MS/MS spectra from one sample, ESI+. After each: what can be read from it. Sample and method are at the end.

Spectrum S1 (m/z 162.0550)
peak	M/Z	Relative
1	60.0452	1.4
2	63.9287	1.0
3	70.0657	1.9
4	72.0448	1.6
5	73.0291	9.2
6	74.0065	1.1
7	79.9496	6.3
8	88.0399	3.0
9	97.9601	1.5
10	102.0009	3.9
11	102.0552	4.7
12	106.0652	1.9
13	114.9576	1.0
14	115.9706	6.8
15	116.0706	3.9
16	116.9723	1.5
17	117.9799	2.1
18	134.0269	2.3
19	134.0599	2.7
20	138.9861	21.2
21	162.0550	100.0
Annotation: Ion formula probably C9H8NO2+. RT 1.8 min.

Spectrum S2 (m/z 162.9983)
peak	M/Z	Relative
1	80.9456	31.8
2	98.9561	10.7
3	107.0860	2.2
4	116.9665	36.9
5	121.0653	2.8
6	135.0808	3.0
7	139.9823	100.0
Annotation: Likely inorganic or metal-containing ion. (p = 0.80). RT 1.8 min.

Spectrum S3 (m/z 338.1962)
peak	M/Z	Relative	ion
1	57.0704	2.3	C4H9+
2	70.0657	4.1	C4H8N+
3	74.0609	2.7	C3H8NO+
4	74.0971	42.9	C4H12N+
5	84.0447	2.1	C4H6NO+
6	98.0238	9.6	C4H4NO2+
7	102.0557	3.3	C4H8NO2+
8	126.0552	3.0	C6H8NO2+
9	130.0504	2.5	C5H8NO3+
10	138.0555	2.9	C7H8NO2+
11	154.0492	2.4	C7H8NO3+ (C11H20O2 lost)
12	159.1171	2.4	C12H15+ (C6H13NO5 lost)
13	163.0618	2.7
14	178.0495	3.2	C9H8NO3+ (C9H20O2 lost)
15	204.1020	3.8	C12H14NO2+ (C6H14O3 lost)
16	216.9876	8.1
17	217.0135	3.2
18	236.1296	2.4
19	246.1485	2.2	C15H20NO2+ (C3H8O3 lost)
20	264.1580	3.3
21	278.1064	2.5
22	293.1115	3.1
23	303.3165	2.1
24	303.3487	2.5
25	306.1424	2.6
26	320.1157	3.5
27	320.1883	2.9
28	338.1954	100.0	C18H28NO5+ (precursor)
Annotation: C18H28NO5+; most likely C18H27NO5 as [M+H]+. No structure assigned. (p = 0.85). RT 1.8 min.
Structure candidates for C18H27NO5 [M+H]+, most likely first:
  Propanidid, CCCOC(=O)Cc1ccc(OCC(=O)N(CC)CC)c(OC)c1, p=25%
  CC1CC(C2CCC3N2CC(O)CCC32CC(C)C(=O)O2)OC1=O, p=13%
  Tuberospironine, CC1CC(C2CCC3N2CCCCC32OC(=O)C(C)C2O)OC1=O, p=7%
  something else, p=55%

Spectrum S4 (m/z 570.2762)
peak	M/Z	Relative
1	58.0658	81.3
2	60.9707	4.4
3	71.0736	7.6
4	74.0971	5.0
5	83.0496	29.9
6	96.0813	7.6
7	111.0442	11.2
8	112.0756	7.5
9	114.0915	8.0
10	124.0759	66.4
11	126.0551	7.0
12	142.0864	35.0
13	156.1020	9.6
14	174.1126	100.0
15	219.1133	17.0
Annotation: Small ions: 174.1126 C8H16NO3+, 156.1020 C8H14NO2+, 142.0864 C7H12NO2+, 126.0551 C6H8NO2+, 124.0759 C7H10NO+, 114.0915 C6H12NO+, 112.0756 C6H10NO+, 111.0442 C6H7O2+, 96.0813 C6H10N+, 83.0496 C5H7O+. RT 1.8 min.

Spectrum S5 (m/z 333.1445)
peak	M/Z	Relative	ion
1	58.0660	4.1	C3H8N+
2	60.0815	4.7	C3H10N+
3	74.0969	8.1	C4H12N+
4	83.0495	3.9	C5H7O+
5	102.0553	5.4	C4H8NO2+
6	109.0299	4.1
7	111.0442	4.8	C6H7O2+
8	113.0598	4.0	C6H9O2+
9	122.0606	3.8
10	152.0708	5.8	C8H10NO2+ (C9H11NO3 lost)
11	166.0499	4.1	C8H8NO3+ (C9H13NO2 lost)
12	176.0927	3.6
13	213.1042	4.5
14	227.1187	6.4	C14H15N2O+ (C3H6O4 lost)
15	241.0966	7.8	C14H13N2O2+ (C3H8O3 lost)
16	242.1045	10.5	C14H14N2O2+•
17	255.1127	12.5	C15H15N2O2+ (C2H6O3 lost)
18	273.0882	6.0	C14H13N2O4+ (C3H8O lost)
19	273.1228	9.7
20	283.1080	12.1	C16H15N2O3+ (CH6O2 lost)
21	287.1382	11.3
22	301.1174	28.2
23	315.0945	5.5
24	315.1339	96.2	C17H19N2O4+ (H2O lost)
25	315.1736	6.4
26	316.0853	3.6
27	324.2330	3.6
28	333.1452	100.0	C17H21N2O5+ (precursor)
Annotation: C17H21N2O5+; most likely C17H20N2O5 as [M+H]+. No structure assigned. (p = 0.85). RT 1.8 min.

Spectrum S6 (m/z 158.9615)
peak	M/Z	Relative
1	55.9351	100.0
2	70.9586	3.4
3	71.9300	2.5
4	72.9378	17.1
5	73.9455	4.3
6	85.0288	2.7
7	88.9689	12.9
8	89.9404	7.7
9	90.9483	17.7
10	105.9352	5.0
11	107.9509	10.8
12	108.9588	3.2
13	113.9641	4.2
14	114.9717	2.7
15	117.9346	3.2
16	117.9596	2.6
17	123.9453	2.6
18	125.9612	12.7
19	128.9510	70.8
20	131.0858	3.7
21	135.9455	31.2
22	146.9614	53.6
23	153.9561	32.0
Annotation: Likely inorganic or metal-containing ion. (p = 0.80). RT 1.8 min.

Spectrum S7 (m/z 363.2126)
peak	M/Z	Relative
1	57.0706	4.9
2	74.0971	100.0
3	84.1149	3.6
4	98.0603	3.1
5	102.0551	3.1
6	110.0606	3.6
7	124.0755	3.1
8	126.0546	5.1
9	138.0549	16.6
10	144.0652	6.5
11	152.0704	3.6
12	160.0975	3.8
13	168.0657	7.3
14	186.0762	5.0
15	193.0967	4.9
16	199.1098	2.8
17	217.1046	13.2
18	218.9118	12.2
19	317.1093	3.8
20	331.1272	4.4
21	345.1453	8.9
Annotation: Small ions: 138.0549 C7H8NO2+. RT 1.9 min.

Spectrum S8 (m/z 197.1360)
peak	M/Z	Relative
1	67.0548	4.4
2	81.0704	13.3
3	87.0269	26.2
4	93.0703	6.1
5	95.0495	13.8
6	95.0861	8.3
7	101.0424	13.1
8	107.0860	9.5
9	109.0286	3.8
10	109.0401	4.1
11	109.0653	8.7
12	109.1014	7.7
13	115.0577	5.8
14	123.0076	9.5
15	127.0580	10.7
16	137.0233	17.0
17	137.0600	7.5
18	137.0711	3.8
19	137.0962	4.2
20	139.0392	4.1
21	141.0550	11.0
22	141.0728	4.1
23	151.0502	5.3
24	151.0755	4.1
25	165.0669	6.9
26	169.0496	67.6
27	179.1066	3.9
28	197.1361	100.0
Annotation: Small ions: 109.1014 C8H13+, 107.0860 C8H11+, 95.0861 C7H11+, 93.0703 C7H9+, 81.0704 C6H9+, 67.0548 C5H7+. RT 1.9 min.

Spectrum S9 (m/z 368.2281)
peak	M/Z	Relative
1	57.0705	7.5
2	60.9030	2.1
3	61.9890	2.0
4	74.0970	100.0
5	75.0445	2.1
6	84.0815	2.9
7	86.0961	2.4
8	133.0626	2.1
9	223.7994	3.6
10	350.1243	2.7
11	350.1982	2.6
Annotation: Small ions: 74.0970 C4H12N+. Tentative formulas, best first: C16H34NO8+ (score 0.76, explains 48%). RT 1.9 min.

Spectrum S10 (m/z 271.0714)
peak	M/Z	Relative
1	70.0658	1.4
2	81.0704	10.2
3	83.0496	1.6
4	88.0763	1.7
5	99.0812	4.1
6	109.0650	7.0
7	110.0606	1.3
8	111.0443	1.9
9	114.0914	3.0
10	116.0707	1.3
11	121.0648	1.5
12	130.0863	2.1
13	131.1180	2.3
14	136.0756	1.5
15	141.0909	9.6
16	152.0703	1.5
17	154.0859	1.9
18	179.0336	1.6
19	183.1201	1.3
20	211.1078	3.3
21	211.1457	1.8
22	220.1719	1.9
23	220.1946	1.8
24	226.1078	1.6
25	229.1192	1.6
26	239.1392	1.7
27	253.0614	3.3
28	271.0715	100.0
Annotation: Losses from the precursor: H2O to 253.0614. Small ions: 141.0909 C8H13O2+, 121.0648 C8H9O+, 116.0707 C5H10NO2+, 111.0443 C6H7O2+, 110.0606 C6H8NO+, 109.0650 C7H9O+, 88.0763 C4H10NO+, 83.0496 C5H7O+, 81.0704 C6H9+. RT 2.0 min.

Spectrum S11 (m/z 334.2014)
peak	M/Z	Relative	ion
1	60.0452	2.3	C2H6NO+
2	69.0343	1.9	C4H5O+
3	74.0970	8.7	C4H12N+
4	83.0495	3.8	C5H7O+
5	84.0446	2.3	C4H6NO+
6	86.0605	3.8	C4H8NO+
7	98.0602	2.2	C5H8NO+
8	99.0440	2.0	C5H7O2+
9	110.0603	2.6	C6H8NO+
10	111.0442	5.2	C6H7O2+
11	125.0599	3.7	C7H9O2+
12	128.0706	5.1	C6H10NO2+
13	130.0860	4.1	C6H12NO2+
14	138.0555	2.3	C7H8NO2+ (C12H20O2 lost)
15	142.0860	3.1	C7H12NO2+ (C12H16O2 lost)
16	164.1428	4.8	C11H18N+ (C8H10O4 lost)
17	165.0557	2.0	C9H9O3+ (C10H19NO lost)
18	166.0859	3.3	C9H12NO2+ (C10H16O2 lost)
19	218.8682	3.2
20	228.1020	2.6
21	274.1155	3.0
22	274.1472	2.2
23	289.1188	2.1
24	302.1205	3.2
25	316.1233	2.0
26	316.1576	2.8
27	316.1927	2.2
28	334.2012	100.0	C19H28NO4+ (precursor)
Annotation: C19H28NO4+; most likely C19H27NO4 as [M+H]+. No structure assigned. (p = 0.83). RT 2.0 min.

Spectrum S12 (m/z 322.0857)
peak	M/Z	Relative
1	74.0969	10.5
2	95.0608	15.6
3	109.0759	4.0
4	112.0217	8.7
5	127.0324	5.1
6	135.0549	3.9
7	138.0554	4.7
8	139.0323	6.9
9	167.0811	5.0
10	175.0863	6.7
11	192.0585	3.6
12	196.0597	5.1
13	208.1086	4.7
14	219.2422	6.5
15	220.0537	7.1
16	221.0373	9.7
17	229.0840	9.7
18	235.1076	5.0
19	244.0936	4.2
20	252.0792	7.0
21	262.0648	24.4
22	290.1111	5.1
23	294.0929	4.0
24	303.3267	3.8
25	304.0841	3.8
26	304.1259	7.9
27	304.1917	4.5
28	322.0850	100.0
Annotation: Losses from the precursor: C2H4O2 to 262.0648. Small ions: 138.0554 C7H8NO2+, 109.0759 C6H9N2+, 95.0608 C5H7N2+, 74.0969 C4H12N+. Tentative formulas, best first: C14H16N3O4S+ (score 0.44, explains 53%). RT 2.0 min.

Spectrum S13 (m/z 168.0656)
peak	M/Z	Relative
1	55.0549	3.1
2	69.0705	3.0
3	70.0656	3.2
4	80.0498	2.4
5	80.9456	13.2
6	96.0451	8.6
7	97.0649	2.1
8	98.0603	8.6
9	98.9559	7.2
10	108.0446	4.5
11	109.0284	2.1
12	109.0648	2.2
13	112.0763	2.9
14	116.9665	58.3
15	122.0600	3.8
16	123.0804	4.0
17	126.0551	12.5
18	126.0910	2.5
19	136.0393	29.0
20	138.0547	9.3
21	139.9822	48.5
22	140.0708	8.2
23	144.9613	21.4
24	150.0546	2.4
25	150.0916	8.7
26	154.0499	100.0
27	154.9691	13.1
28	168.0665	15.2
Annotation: C8H10NO3+; most likely C8H9NO3 as [M+H]+. No structure assigned. RT 2.0 min.

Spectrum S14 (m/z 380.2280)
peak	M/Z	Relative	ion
1	57.0343	3.5	C3H5O+
2	58.0659	7.1	C3H8N+
3	71.0498	20.1	C4H7O+
4	74.0970	18.9	C4H12N+
5	83.0497	4.5	C5H7O+
6	84.0449	6.0	C4H6NO+
7	85.0291	4.9	C4H5O2+
8	87.0448	9.0	C4H7O2+
9	88.0763	6.0	C4H10NO+
10	89.0602	4.2	C4H9O2+
11	98.0604	5.0	C5H8NO+
12	99.0448	8.4	C5H7O2+
13	110.0608	6.9	C6H8NO+
14	117.0548	5.6	C5H9O3+
15	124.0762	8.3	C7H10NO+
16	126.0555	3.7	C6H8NO2+
17	126.0916	4.6	C7H12NO+
18	129.0549	4.6	C6H9O3+
19	131.0701	12.0	C6H11O3+
20	136.0423	9.4
21	142.0862	4.3	C7H12NO2+
22	144.0653	4.2	C6H10NO3+
23	174.1127	7.4	C8H16NO3+
24	179.0336	9.5	C9H7O4+
25	202.1073	4.2	C9H16NO4+ (C8H18O4 lost)
26	219.0670	8.7
27	303.3289	3.6
28	380.2303	100.0	C17H34NO8+ (precursor)
Annotation: Ion formula probably C17H34NO8+. (p = 0.52). RT 2.0 min.

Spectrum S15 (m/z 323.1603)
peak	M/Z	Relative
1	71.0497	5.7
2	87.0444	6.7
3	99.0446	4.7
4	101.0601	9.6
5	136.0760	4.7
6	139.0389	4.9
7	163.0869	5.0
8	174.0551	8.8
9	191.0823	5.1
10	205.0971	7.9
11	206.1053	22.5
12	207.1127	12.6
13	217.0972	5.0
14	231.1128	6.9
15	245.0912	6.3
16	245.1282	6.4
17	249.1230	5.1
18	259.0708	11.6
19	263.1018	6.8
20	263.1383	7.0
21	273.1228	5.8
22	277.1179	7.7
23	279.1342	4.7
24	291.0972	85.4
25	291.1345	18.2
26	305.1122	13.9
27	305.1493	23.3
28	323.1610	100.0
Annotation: Ion formula probably C16H23N2O5+. RT 2.0 min.

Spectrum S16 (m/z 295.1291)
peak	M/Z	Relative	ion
1	55.0548	10.8	C4H7+
2	70.0658	30.8	C4H8N+
3	84.0812	13.4	C5H10N+
4	110.0601	11.1	C6H8NO+ (C8H11NO4 lost)
5	115.0867	17.7	C5H11N2O+ (C9H8O4 lost)
6	119.0859	12.7	C9H11+ (C5H8N2O5 lost)
7	120.0811	9.8	C8H10N+ (C6H9NO5 lost)
8	123.0802	11.3	C8H11O+ (C6H8N2O4 lost)
9	134.0602	10.0	C8H8NO+ (C6H11NO4 lost)
10	134.0963	29.9	C9H12N+ (C5H7NO5 lost)
11	136.0757	14.0	C8H10NO+ (C6H9NO4 lost)
12	161.0963	10.3	C11H13O+ (C3H6N2O4 lost)
13	163.0869	58.2	C9H11N2O+ (C5H8O4 lost)
14	175.0747	11.6	C11H11O2+ (C3H8N2O3 lost)
15	181.0979	14.0	C9H13N2O2+ (C5H6O3 lost)
16	202.0866	10.0	C12H12NO2+ (C2H7NO3 lost)
17	207.1137	12.8	C11H15N2O2+ (C3H4O3 lost)
18	235.1076	24.3	C12H15N2O3+ (C2H4O2 lost)
19	245.1278	21.3
20	249.1228	13.9	C13H17N2O3+ (CH2O2 lost)
21	250.1096	10.8
22	263.1022	30.8	C13H15N2O4+ (CH4O lost)
23	263.1395	24.5
24	277.1169	29.0
25	277.1541	33.5
26	278.1032	12.7	C14H16NO5+ (NH3 lost)
27	281.0785	14.6
28	295.1287	100.0	C14H19N2O5+ (precursor)
Annotation: C14H19N2O5+; most likely C14H18N2O5 as [M+H]+. No structure assigned. (p = 0.83). RT 2.0 min.
Structure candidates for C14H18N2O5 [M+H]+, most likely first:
  NC(=O)CCC(NC(Cc1ccccc1)C(=O)O)C(=O)O, p=50%
  Aspartame, COC(=O)C(Cc1ccccc1)NC(=O)C(N)CC(=O)O, p=13%
  lidofenin, Cc1cccc(C)c1NC(=O)CN(CC(=O)O)CC(=O)O, p=9%
  NC(Cc1ccc(O)c(O)c1)C(=O)N1CCCC1C(=O)O, p=4%
  Glutamylphenylalanine, NC(CCC(=O)NC(Cc1ccccc1)C(=O)O)C(=O)O, p=3%
  something else, p=21%

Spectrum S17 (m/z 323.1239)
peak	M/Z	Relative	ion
1	71.0496	8.0	C4H7O+
2	87.0444	10.9	C4H7O2+
3	97.0288	6.9	C5H5O2+
4	99.0444	8.3	C5H7O2+
5	101.0599	10.5	C5H9O2+
6	111.0440	8.2	C6H7O2+
7	121.0288	6.8	C7H5O2+
8	127.0388	7.2	C6H7O3+ (C9H12N2O3 lost)
9	163.0387	6.7	C9H7O3+ (C6H12N2O3 lost)
10	174.0549	6.9	C10H8NO2+ (C5H11NO4 lost)
11	191.0813	7.8	C10H11N2O2+ (C5H8O4 lost)
12	205.0978	8.9	C11H13N2O2+ (C4H6O4 lost)
13	206.1041	23.8
14	207.1134	14.5	C11H15N2O2+ (C4H4O4 lost)
15	219.7893	7.9
16	231.1119	9.5
17	259.0703	14.3
18	259.1033	6.8
19	263.1024	7.7	C13H15N2O4+ (C2H4O2 lost)
20	263.1381	8.9
21	273.0876	6.2	C14H13N2O4+ (CH6O2 lost)
22	273.1227	9.7
23	277.1167	12.4
24	291.0971	100.0	C14H15N2O5+ (CH4O lost)
25	291.1334	20.0
26	305.1125	20.2
27	305.1491	24.5
28	323.1226	40.0	C15H19N2O6+ (precursor)
Annotation: C15H19N2O6+; most likely C15H18N2O6 as [M+H]+. No structure assigned. (p = 0.82). RT 2.0 min.

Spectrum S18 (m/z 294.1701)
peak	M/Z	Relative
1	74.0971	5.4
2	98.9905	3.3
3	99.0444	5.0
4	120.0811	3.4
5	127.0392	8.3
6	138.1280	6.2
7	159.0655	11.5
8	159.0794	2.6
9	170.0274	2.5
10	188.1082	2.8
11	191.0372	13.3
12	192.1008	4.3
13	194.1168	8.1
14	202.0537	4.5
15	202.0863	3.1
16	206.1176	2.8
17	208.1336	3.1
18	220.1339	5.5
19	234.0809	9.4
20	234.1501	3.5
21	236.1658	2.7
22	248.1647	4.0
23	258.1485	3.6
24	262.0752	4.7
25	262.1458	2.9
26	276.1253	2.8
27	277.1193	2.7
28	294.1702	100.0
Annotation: Ion formula probably C16H24NO4+. RT 2.0 min.

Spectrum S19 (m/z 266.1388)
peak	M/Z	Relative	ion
1	110.0606	5.1	C6H8NO+ (C8H12O3 lost)
2	115.0757	6.2	C6H11O2+ (C8H9NO2 lost)
3	134.0963	4.1	C9H12N+ (C5H8O4 lost)
4	146.0598	3.7	C9H8NO+ (C5H12O3 lost)
5	147.0634	5.4
6	152.0704	3.7	C8H10NO2+ (C6H10O2 lost)
7	160.0761	4.3	C10H10NO+ (C4H10O3 lost)
8	162.0915	6.4	C10H12NO+ (C4H8O3 lost)
9	174.0915	4.7	C11H12NO+ (C3H8O3 lost)
10	176.1071	4.2	C11H14NO+ (C3H6O3 lost)
11	178.0860	4.8	C10H12NO2+ (C4H8O2 lost)
12	188.1078	6.0	C12H14NO+ (C2H6O3 lost)
13	192.0646	6.0
14	192.1020	5.8	C11H14NO2+ (C3H6O2 lost)
15	206.0813	9.7	C11H12NO3+ (C3H8O lost)
16	206.1181	10.3	C12H16NO2+ (C2H4O2 lost)
17	220.1338	6.5	C13H18NO2+ (CH2O2 lost)
18	220.1702	3.9
19	221.1290	5.1
20	223.8012	5.6
21	230.1007	10.1
22	234.0754	7.4
23	234.1118	14.5
24	248.1048	5.6	C14H16O4+•
25	248.1294	14.1	C14H18NO3+ (H2O lost)
26	248.1656	7.5
27	249.1229	5.7
28	266.1392	100.0	C14H20NO4+ (precursor)
Annotation: The ion is C14H20NO4+. (p = 0.98). RT 2.0 min.

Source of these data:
Source given for the study: environmental samples
Instrument: Q Exactive HF
Preparation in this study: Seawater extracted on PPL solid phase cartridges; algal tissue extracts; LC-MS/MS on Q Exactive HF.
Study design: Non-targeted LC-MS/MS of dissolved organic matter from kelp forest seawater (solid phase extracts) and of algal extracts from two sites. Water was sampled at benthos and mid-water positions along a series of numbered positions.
Setting: kelp forest site 1
Extract: PPL solid phase extraction
Material: seawater dissolved organic matter
Water position: Mid_water
Project: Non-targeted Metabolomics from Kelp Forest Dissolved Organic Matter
